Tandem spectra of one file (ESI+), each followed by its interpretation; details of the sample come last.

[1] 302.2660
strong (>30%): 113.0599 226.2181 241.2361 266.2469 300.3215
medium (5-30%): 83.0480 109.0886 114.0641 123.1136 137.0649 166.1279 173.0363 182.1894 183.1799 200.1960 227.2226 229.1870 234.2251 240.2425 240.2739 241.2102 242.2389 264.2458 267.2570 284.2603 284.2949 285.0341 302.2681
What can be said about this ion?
Ion formula probably C17H36NO3+. This scan alone may not settle the call. (p = 0.70). It comes off at 4.5 min.
Annotated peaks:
- 83.0480 C5H7O+
- 113.0599 C6H9O2+
- 182.1894 C12H24N+
- 226.2181 C14H28NO+
- 266.2469 C17H32NO+
- 284.2603 C17H34NO2+
- 302.2681 C17H36NO3+ (precursor)

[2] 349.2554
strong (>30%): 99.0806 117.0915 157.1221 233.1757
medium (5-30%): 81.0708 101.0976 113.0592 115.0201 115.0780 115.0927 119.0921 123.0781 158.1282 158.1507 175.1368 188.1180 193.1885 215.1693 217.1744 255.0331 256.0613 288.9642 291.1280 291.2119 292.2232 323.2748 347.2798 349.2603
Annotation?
The ion is C18H37O6+. This scan alone may not settle the call. (p = 0.94). It comes off at 4.5 min.
Annotated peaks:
- 81.0708 C6H9+
- 99.0806 C6H11O+
- 101.0976 C6H13O+
- 113.0592 C6H9O2+
- 117.0915 C6H13O2+
- 157.1221 C9H17O2+
- 233.1757 C12H25O4+
- 349.2603 C18H37O6+ (precursor)

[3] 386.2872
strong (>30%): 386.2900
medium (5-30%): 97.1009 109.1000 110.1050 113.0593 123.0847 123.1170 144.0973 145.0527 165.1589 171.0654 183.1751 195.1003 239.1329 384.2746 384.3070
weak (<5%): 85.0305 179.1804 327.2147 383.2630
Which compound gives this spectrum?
Losses from the precursor: C3H9N to 327.2147. Small ions: 97.1009 C7H13+. It comes off at 4.6 min.

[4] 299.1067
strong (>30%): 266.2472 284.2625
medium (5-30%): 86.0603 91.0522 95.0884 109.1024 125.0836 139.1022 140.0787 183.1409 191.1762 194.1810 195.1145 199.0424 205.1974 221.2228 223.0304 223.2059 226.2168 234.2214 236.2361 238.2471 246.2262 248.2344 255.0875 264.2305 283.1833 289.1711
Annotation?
Small ions: 109.1024 C8H13+, 86.0603 C4H8NO+. It comes off at 4.5 min.

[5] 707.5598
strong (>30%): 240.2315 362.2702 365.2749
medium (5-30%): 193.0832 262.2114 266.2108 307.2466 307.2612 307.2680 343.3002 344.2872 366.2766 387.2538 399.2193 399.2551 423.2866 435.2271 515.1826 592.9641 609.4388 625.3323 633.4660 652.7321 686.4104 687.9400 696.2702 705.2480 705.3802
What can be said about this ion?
The ion is C38H76N4NaO6+. This scan alone may not settle the call. (p = 0.90). It comes off at 4.7 min.
Annotated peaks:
- 240.2315 C15H30NO+
- 307.2680 C14H35N4O3+
- 344.2872 C18H38N3O3+
- 399.2193 C16H32N4NaO6+
- 399.2551 C17H36N4NaO5+
- 423.2866 C21H40N2NaO5+

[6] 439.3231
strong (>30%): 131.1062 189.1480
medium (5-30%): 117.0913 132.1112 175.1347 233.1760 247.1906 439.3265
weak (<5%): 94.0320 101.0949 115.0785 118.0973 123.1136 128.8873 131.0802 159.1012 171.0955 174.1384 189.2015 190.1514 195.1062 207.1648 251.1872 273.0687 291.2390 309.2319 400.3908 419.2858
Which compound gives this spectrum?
Ion formula probably C22H47O8+. Likely class: Organooxygen compounds. (p = 0.59). It comes off at 4.7 min.
Possible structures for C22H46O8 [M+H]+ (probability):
- 0.21 COC(C)COC(C)COC(C)COC(C)COC(C)COC(C)COC(C)CO
- 0.13 CC(O)CCOC(C)COC(C)COC(C)COC(C)COC(C)COC(C)CO
- 0.11 COCC(C)OCC(C)OCC(C)OCC(C)OCC(C)OCC(C)OCC(C)O
- 0.55 other
Annotated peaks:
- 117.0913 C6H13O2+
- 131.1062 C7H15O2+
- 175.1347 C9H19O3+
- 189.1480 C10H21O3+
- 233.1760 C12H25O4+
- 247.1906 C13H27O4+
- 439.3265 C22H47O8+ (precursor)

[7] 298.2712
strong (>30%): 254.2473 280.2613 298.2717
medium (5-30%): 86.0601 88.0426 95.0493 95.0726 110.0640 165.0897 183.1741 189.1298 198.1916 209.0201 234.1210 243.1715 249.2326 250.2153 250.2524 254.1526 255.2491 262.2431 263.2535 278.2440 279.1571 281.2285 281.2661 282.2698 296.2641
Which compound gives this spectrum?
Ion formula probably C18H36NO2+. (p = 0.59). It comes off at 4.8 min.
Annotated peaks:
- 86.0601 C4H8NO+
- 95.0493 C6H7O+
- 183.1741 C12H23O+
- 250.2153 C16H28NO+
- 250.2524 C17H32N+
- 254.2473 C16H32NO+
- 280.2613 C18H34NO+
- 298.2717 C18H36NO2+ (precursor)

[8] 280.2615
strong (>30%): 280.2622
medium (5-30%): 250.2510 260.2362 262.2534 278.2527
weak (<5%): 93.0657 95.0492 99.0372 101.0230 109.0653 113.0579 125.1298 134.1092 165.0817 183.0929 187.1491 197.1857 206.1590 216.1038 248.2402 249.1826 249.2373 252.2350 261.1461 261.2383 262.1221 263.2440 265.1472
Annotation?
Ion formula probably C18H34NO+. Possibly formed in the source. It comes off at 4.8 min.

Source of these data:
Sample origin: Homo sapiens
Acquired on: maXis
Sample: material: skin swab, armpit; method: reverse phase C18, positive ESI, Maxis Impact II; clinical group: healthy; time: Week 3
Study: Lululemon clothes study
Keywords: clothes, beauty
